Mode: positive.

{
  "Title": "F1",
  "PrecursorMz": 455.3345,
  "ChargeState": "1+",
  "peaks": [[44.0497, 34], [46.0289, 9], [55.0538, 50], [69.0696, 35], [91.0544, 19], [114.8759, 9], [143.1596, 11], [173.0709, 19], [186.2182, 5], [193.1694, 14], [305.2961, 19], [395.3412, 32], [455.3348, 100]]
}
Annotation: Fragments with one fitting formula: 91.0544 C7H7+, 69.0696 C5H9+, 55.0538 C4H7+, 44.0497 C2H6N+. Formula: undetermined. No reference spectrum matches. It comes off at 6.3 min.

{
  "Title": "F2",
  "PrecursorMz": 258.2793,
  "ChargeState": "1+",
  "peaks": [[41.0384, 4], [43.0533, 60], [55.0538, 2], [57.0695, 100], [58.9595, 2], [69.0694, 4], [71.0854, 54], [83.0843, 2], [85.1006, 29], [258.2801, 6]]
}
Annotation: Best ion formula, uncertain: C16H36NO+. Confidence 0.83. It comes off at 6.3 min.
Peaks: 258.2801: C16H36NO+ (precursor) | 85.1006: C6H13+ (loss of C10H23NO) | 71.0854: C5H11+ (loss of C11H25NO) | 57.0695: C4H9+ | 43.0533: C3H7+ | 41.0384: C3H5+

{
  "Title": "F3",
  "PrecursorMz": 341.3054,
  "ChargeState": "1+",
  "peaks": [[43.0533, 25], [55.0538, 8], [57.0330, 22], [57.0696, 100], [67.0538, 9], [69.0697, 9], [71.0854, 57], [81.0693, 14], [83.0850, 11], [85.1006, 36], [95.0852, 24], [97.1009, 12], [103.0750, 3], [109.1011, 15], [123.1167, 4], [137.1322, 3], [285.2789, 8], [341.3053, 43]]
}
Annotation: Probably MG 18:0, C21H42O4, as [M+H-H2O]+. Confidence 0.81. It comes off at 6.4 min.
Peaks: 341.3053: C21H41O3+ (precursor) | 285.2789: C18H37O2+ (loss of C3H4O) | 109.1011: C8H13+ | 97.1009: C7H13+ | 95.0852: C7H11+ | 85.1006: C6H13+ | 83.0850: C6H11+ | 81.0693: C6H9+ | 71.0854: C5H11+ | 69.0697: C5H9+ | 67.0538: C5H7+ | 57.0696: C4H9+ | 57.0330: C3H5O+ | 55.0538: C4H7+ | 43.0533: C3H7+

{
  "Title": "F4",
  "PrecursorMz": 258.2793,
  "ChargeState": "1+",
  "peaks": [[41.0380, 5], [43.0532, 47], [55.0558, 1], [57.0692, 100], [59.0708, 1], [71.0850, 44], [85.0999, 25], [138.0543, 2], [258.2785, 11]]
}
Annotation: Best ion formula, uncertain: C16H36NO+. Confidence 0.83. It comes off at 6.6 min.
Peaks: 258.2785: C16H36NO+ (precursor) | 71.0850: C5H11+ (loss of C11H25NO) | 57.0692: C4H9+ | 43.0532: C3H7+ | 41.0380: C3H5+

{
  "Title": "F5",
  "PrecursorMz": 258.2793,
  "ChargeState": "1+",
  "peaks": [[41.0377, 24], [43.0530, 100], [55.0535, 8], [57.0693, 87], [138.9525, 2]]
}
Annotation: Composition C16H36NO+; not identified further. Confidence 0.96. It comes off at 6.6 min.
Peaks: 57.0693: C4H9+ | 55.0535: C4H7+ | 41.0377: C3H5+

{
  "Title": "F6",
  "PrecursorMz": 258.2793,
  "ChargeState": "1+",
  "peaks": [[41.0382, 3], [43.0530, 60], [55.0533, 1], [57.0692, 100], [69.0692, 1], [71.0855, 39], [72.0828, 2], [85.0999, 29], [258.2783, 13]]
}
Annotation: Best ion formula, uncertain: C16H36NO+. Confidence 0.83. It comes off at 6.7 min.
Peaks: 258.2783: C16H36NO+ (precursor) | 71.0855: C5H11+ (loss of C11H25NO) | 57.0692: C4H9+

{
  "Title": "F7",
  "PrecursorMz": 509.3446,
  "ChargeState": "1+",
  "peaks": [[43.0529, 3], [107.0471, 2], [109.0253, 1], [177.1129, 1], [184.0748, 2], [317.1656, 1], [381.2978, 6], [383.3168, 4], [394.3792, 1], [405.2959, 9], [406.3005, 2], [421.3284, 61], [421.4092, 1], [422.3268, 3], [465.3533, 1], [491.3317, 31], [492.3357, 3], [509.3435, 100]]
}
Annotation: Ranked ion formulas (unconfirmed): C24H49N2O9+, score 0.11. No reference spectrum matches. It comes off at 6.7 min.

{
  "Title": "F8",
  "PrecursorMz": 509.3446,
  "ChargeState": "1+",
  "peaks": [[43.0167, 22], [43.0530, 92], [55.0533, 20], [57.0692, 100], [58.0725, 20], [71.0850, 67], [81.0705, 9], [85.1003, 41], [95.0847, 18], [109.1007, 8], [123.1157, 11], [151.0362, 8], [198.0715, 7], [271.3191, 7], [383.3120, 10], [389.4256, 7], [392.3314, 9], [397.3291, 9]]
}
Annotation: Fragments with one fitting formula: 109.1007 C8H13+, 95.0847 C7H11+, 85.1003 C6H13+, 81.0705 C6H9+, 71.0850 C5H11+, 57.0692 C4H9+, 55.0533 C4H7+, 43.0167 C2H3O+. Formula: undetermined. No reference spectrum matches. It comes off at 6.7 min.

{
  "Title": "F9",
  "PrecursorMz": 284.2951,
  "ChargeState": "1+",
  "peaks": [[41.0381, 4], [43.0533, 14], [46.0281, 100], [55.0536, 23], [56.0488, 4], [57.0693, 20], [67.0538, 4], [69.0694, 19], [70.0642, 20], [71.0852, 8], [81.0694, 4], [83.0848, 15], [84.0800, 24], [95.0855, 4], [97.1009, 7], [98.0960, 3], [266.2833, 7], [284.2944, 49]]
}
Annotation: Best ion formula, uncertain: C18H38NO+. This scan alone may not settle the call. Confidence 0.81. It comes off at 6.7 min.
Peaks: 284.2944: C18H38NO+ (precursor) | 266.2833: C18H36N+ (loss of H2O) | 97.1009: C7H13+ (loss of C11H25NO) | 84.0800: C5H10N+ | 83.0848: C6H11+ | 81.0694: C6H9+ | 71.0852: C5H11+ | 70.0642: C4H8N+ | 69.0694: C5H9+ | 57.0693: C4H9+ | 55.0536: C4H7+ | 46.0281: CH4NO+ | 43.0533: C3H7+ | 41.0381: C3H5+
Structure candidates for C18H37NO [M+H]+, most likely first: Dodecanamide, N-hexyl-, CCCCCCCCCCCC(=O)NCCCCCC (26%) | N-hexadecylacetamide, CCCCCCCCCCCCCCCCNC(C)=O (3%) | none of these (71%)

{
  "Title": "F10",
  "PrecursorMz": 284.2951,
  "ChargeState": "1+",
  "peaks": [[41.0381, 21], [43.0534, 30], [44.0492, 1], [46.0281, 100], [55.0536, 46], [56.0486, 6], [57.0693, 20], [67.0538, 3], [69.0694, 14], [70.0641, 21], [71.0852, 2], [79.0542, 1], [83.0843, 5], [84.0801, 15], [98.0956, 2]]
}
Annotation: Best ion formula, uncertain: C18H38NO+. This scan alone may not settle the call. Confidence 0.82. It comes off at 6.7 min.
Peaks: 84.0801: C5H10N+ | 83.0843: C6H11+ | 70.0641: C4H8N+ | 69.0694: C5H9+ | 57.0693: C4H9+ | 56.0486: C3H6N+ | 55.0536: C4H7+ | 46.0281: CH4NO+ | 43.0534: C3H7+ | 41.0381: C3H5+
Structure candidates for C18H37NO [M+H]+, most likely first: Dodecanamide, N-hexyl-, CCCCCCCCCCCC(=O)NCCCCCC (26%) | N-hexadecylacetamide, CCCCCCCCCCCCCCCCNC(C)=O (3%) | none of these (71%)

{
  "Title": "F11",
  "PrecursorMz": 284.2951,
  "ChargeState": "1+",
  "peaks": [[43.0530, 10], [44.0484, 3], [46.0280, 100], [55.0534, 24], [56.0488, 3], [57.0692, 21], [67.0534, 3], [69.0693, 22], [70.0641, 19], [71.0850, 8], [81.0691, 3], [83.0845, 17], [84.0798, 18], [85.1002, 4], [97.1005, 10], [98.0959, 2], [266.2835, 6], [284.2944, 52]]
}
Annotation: Best ion formula, uncertain: C18H38NO+. This scan alone may not settle the call. Confidence 0.78. It comes off at 6.7 min.
Peaks: 284.2944: C18H38NO+ (precursor) | 266.2835: C18H36N+ (loss of H2O) | 97.1005: C7H13+ (loss of C11H25NO) | 84.0798: C5H10N+ | 83.0845: C6H11+ | 71.0850: C5H11+ | 70.0641: C4H8N+ | 69.0693: C5H9+ | 57.0692: C4H9+ | 55.0534: C4H7+ | 46.0280: CH4NO+
Structure candidates for C18H37NO [M+H]+, most likely first: Dodecanamide, N-hexyl-, CCCCCCCCCCCC(=O)NCCCCCC (26%) | N-hexadecylacetamide, CCCCCCCCCCCCCCCCNC(C)=O (3%) | none of these (71%)

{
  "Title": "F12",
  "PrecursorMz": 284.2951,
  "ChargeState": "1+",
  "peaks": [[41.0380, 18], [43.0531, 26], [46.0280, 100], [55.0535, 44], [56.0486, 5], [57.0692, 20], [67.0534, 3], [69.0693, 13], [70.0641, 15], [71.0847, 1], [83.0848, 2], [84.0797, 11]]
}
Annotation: Best ion formula, uncertain: C18H38NO+. This scan alone may not settle the call. Confidence 0.82. It comes off at 6.7 min.
Peaks: 84.0797: C5H10N+ | 70.0641: C4H8N+ | 69.0693: C5H9+ | 57.0692: C4H9+ | 56.0486: C3H6N+ | 55.0535: C4H7+ | 46.0280: CH4NO+ | 43.0531: C3H7+ | 41.0380: C3H5+
Structure candidates for C18H37NO [M+H]+, most likely first: Dodecanamide, N-hexyl-, CCCCCCCCCCCC(=O)NCCCCCC (26%) | N-hexadecylacetamide, CCCCCCCCCCCCCCCCNC(C)=O (3%) | none of these (71%)

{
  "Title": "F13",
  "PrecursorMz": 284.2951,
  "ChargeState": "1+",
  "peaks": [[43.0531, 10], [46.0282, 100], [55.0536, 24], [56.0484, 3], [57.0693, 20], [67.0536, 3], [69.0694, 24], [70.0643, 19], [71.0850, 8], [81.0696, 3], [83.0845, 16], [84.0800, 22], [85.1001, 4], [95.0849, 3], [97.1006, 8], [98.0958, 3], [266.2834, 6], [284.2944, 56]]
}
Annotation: Best ion formula, uncertain: C18H38NO+. This scan alone may not settle the call. Confidence 0.81. It comes off at 6.8 min.
Peaks: 284.2944: C18H38NO+ (precursor) | 266.2834: C18H36N+ (loss of H2O) | 97.1006: C7H13+ (loss of C11H25NO) | 84.0800: C5H10N+ | 83.0845: C6H11+ | 71.0850: C5H11+ | 70.0643: C4H8N+ | 69.0694: C5H9+ | 57.0693: C4H9+ | 55.0536: C4H7+ | 46.0282: CH4NO+ | 43.0531: C3H7+
Structure candidates for C18H37NO [M+H]+, most likely first: Dodecanamide, N-hexyl-, CCCCCCCCCCCC(=O)NCCCCCC (26%) | N-hexadecylacetamide, CCCCCCCCCCCCCCCCNC(C)=O (3%) | none of these (71%)

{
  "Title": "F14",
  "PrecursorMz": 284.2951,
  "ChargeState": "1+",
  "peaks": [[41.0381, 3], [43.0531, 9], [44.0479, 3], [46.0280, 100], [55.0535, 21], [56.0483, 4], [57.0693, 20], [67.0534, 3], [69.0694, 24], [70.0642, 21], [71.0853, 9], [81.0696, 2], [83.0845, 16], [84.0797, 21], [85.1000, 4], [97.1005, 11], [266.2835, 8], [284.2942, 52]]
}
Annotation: Best ion formula, uncertain: C18H38NO+. This scan alone may not settle the call. Confidence 0.81. It comes off at 6.8 min.
Peaks: 284.2942: C18H38NO+ (precursor) | 266.2835: C18H36N+ (loss of H2O) | 97.1005: C7H13+ (loss of C11H25NO) | 84.0797: C5H10N+ | 83.0845: C6H11+ | 71.0853: C5H11+ | 70.0642: C4H8N+ | 69.0694: C5H9+ | 57.0693: C4H9+ | 56.0483: C3H6N+ | 55.0535: C4H7+ | 46.0280: CH4NO+ | 43.0531: C3H7+
Structure candidates for C18H37NO [M+H]+, most likely first: Dodecanamide, N-hexyl-, CCCCCCCCCCCC(=O)NCCCCCC (26%) | N-hexadecylacetamide, CCCCCCCCCCCCCCCCNC(C)=O (3%) | none of these (71%)

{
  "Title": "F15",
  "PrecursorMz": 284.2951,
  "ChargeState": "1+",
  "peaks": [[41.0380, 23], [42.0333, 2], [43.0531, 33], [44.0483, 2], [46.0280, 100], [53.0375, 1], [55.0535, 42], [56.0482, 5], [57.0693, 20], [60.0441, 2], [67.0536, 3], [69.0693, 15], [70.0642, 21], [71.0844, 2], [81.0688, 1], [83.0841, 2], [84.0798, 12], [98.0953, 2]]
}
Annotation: Best ion formula, uncertain: C18H38NO+. This scan alone may not settle the call. Confidence 0.87. It comes off at 6.8 min.
Peaks: 84.0798: C5H10N+ | 70.0642: C4H8N+ | 69.0693: C5H9+ | 57.0693: C4H9+ | 55.0535: C4H7+ | 46.0280: CH4NO+ | 43.0531: C3H7+ | 41.0380: C3H5+
Structure candidates for C18H37NO [M+H]+, most likely first: Dodecanamide, N-hexyl-, CCCCCCCCCCCC(=O)NCCCCCC (30%) | N-hexadecylacetamide, CCCCCCCCCCCCCCCCNC(C)=O (3%) | none of these (67%)

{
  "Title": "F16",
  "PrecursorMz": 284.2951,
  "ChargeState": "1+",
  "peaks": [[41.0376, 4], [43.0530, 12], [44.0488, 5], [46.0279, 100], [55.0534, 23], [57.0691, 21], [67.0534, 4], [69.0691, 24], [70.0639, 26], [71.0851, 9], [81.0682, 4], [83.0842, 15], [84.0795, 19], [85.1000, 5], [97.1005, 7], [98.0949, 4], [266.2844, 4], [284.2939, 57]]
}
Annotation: Best ion formula, uncertain: C18H38NO+. This scan alone may not settle the call. Confidence 0.82. It comes off at 6.8 min.
Peaks: 284.2939: C18H38NO+ (precursor) | 266.2844: C18H36N+ (loss of H2O) | 97.1005: C7H13+ (loss of C11H25NO) | 85.1000: C6H13+ (loss of C12H25NO) | 84.0795: C5H10N+ | 71.0851: C5H11+ | 69.0691: C5H9+ | 57.0691: C4H9+ | 55.0534: C4H7+ | 46.0279: CH4NO+ | 44.0488: C2H6N+
Structure candidates for C18H37NO [M+H]+, most likely first: Dodecanamide, N-hexyl-, CCCCCCCCCCCC(=O)NCCCCCC (26%) | N-hexadecylacetamide, CCCCCCCCCCCCCCCCNC(C)=O (3%) | none of these (71%)

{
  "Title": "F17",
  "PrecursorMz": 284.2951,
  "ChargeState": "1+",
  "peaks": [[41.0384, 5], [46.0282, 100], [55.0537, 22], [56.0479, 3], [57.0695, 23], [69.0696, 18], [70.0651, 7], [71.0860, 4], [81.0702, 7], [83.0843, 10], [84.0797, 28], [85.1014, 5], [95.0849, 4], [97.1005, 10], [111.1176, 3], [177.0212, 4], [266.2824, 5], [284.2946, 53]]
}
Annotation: Best ion formula, uncertain: C18H38NO+. This scan alone may not settle the call. Confidence 0.89. It comes off at 6.9 min.
Peaks: 284.2946: C18H38NO+ (precursor) | 266.2824: C18H36N+ (loss of H2O) | 97.1005: C7H13+ (loss of C11H25NO) | 85.1014: C6H13+ (loss of C12H25NO) | 84.0797: C5H10N+ | 83.0843: C6H11+ | 81.0702: C6H9+ | 70.0651: C4H8N+ | 69.0696: C5H9+ | 57.0695: C4H9+ | 55.0537: C4H7+ | 46.0282: CH4NO+ | 41.0384: C3H5+
Structure candidates for C18H37NO [M+H]+, most likely first: Dodecanamide, N-hexyl-, CCCCCCCCCCCC(=O)NCCCCCC (30%) | N-hexadecylacetamide, CCCCCCCCCCCCCCCCNC(C)=O (3%) | none of these (67%)

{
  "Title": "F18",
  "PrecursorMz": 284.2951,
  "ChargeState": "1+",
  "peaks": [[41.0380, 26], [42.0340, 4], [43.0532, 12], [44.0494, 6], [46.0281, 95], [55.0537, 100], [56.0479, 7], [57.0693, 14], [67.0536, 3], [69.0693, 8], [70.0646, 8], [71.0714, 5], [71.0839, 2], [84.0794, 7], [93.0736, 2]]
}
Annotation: Composition C18H38NO+; not identified further. This scan alone may not settle the call. Confidence 0.92. It comes off at 6.9 min.
Peaks: 70.0646: C4H8N+ | 69.0693: C5H9+ | 57.0693: C4H9+ | 55.0537: C4H7+ | 46.0281: CH4NO+ | 44.0494: C2H6N+ | 43.0532: C3H7+ | 42.0340: C2H4N+ | 41.0380: C3H5+
Structure candidates for C18H37NO [M+H]+, most likely first: Dodecanamide, N-hexyl-, CCCCCCCCCCCC(=O)NCCCCCC (30%) | N-hexadecylacetamide, CCCCCCCCCCCCCCCCNC(C)=O (3%) | none of these (67%)

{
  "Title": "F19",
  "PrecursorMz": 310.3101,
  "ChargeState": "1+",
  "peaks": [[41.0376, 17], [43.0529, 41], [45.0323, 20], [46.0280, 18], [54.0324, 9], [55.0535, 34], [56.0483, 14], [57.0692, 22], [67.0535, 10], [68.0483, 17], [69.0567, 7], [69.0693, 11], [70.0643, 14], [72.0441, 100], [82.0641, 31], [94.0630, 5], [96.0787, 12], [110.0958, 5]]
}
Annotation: C20H40NO+; most likely C20H39NO as [M+H]+. No structure assigned. This scan alone may not settle the call. Confidence 0.87. It comes off at 6.9 min.
Peaks: 110.0958: C7H12N+ | 82.0641: C5H8N+ | 72.0441: C3H6NO+ | 70.0643: C4H8N+ | 69.0693: C5H9+ | 68.0483: C4H6N+ | 67.0535: C5H7+ | 57.0692: C4H9+ | 56.0483: C3H6N+ | 55.0535: C4H7+ | 46.0280: CH4NO+ | 41.0376: C3H5+
Structure candidates for C20H39NO [M+H]+, most likely first: CCCCCCCCCCCCCCCCCC=CC=NO (in silico) (8%) | CC(=CC=NO)CCCC(C)CCCC(C)CCCC(C)C (8%) | none of these (84%)

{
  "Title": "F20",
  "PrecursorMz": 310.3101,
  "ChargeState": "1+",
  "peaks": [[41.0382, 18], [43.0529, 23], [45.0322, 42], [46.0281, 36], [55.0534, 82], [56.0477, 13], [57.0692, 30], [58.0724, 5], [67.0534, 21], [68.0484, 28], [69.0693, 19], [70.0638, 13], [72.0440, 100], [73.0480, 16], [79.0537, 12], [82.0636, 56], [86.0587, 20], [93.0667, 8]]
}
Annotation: C20H40NO+; most likely C20H39NO as [M+H]+. No structure assigned. This scan alone may not settle the call. Confidence 0.87. It comes off at 7.0 min.
Peaks: 79.0537: C6H7+ | 72.0440: C3H6NO+ | 69.0693: C5H9+ | 68.0484: C4H6N+ | 67.0534: C5H7+ | 57.0692: C4H9+ | 55.0534: C4H7+ | 46.0281: CH4NO+ | 41.0382: C3H5+
Structure candidates for C20H39NO [M+H]+, most likely first: CCCCCCCCCCCCCCCCCC=CC=NO (in silico) (8%) | CC(=CC=NO)CCCC(C)CCCC(C)CCCC(C)C (8%) | none of these (84%)

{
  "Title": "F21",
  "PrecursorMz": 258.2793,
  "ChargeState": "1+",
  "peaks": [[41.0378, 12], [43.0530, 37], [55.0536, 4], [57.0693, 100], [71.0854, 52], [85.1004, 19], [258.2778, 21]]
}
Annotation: Best ion formula, uncertain: C16H36NO+. Confidence 0.83. It comes off at 7.0 min.
Peaks: 258.2778: C16H36NO+ (precursor) | 85.1004: C6H13+ (loss of C10H23NO) | 71.0854: C5H11+ (loss of C11H25NO) | 57.0693: C4H9+ | 41.0378: C3H5+

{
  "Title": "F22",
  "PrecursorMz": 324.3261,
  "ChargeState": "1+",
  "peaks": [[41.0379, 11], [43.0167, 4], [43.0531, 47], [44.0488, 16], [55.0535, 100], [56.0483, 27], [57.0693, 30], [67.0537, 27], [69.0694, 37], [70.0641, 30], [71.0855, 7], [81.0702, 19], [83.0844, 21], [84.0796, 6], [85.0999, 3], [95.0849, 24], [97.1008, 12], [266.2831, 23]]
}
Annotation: Best ion formula, uncertain: C21H42NO+. Confidence 0.65. It comes off at 7.1 min.
Peaks: 266.2831: C18H36N+ (loss of C3H6O) | 97.1008: C7H13+ | 95.0849: C7H11+ | 84.0796: C5H10N+ | 83.0844: C6H11+ | 81.0702: C6H9+ | 71.0855: C5H11+ | 70.0641: C4H8N+ | 69.0694: C5H9+ | 67.0537: C5H7+ | 57.0693: C4H9+ | 56.0483: C3H6N+ | 55.0535: C4H7+ | 44.0488: C2H6N+ | 43.0531: C3H7+ | 43.0167: C2H3O+ | 41.0379: C3H5+

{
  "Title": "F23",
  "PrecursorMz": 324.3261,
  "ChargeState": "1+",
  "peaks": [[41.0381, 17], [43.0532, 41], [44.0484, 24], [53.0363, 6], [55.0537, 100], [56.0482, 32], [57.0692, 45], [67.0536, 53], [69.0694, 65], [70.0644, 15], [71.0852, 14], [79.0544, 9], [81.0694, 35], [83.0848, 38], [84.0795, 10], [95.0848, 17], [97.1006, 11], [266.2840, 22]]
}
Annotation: Best ion formula, uncertain: C21H42NO+. Confidence 0.65. It comes off at 7.1 min.
Peaks: 266.2840: C18H36N+ (loss of C3H6O) | 97.1006: C7H13+ | 95.0848: C7H11+ | 83.0848: C6H11+ | 81.0694: C6H9+ | 79.0544: C6H7+ | 71.0852: C5H11+ | 70.0644: C4H8N+ | 69.0694: C5H9+ | 67.0536: C5H7+ | 57.0692: C4H9+ | 55.0537: C4H7+ | 44.0484: C2H6N+ | 43.0532: C3H7+ | 41.0381: C3H5+

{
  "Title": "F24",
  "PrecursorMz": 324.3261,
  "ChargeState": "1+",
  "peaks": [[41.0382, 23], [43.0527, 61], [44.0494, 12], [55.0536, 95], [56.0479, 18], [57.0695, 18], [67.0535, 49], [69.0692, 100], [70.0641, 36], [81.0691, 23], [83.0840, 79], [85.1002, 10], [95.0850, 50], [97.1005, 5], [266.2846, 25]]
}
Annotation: Best ion formula, uncertain: C21H42NO+. Confidence 0.65. It comes off at 7.2 min.
Peaks: 266.2846: C18H36N+ (loss of C3H6O) | 97.1005: C7H13+ | 95.0850: C7H11+ | 85.1002: C6H13+ | 81.0691: C6H9+ | 70.0641: C4H8N+ | 69.0692: C5H9+ | 67.0535: C5H7+ | 57.0695: C4H9+ | 55.0536: C4H7+ | 44.0494: C2H6N+ | 41.0382: C3H5+

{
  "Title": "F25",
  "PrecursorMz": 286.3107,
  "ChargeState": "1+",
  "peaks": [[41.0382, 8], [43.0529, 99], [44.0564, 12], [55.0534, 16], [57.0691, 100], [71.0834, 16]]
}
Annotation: Composition C18H40NO+; not identified further. This scan alone may not settle the call. It comes off at 7.3 min.

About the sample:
Organism: Phaeobacter piscinae
Instrument: 6540 Q-TOF LC/MS
Study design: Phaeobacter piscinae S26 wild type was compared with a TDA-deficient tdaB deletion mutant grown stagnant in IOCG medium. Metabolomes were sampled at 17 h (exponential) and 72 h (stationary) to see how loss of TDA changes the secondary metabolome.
Genotype: tdaB deletion mutant
Strain: S26
Genome: PRJNA266107
Time: 72 h
Dataset: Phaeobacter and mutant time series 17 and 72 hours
Keywords: Marine, Bacteria, Phaeobacter, Tropodithietic acid
Repository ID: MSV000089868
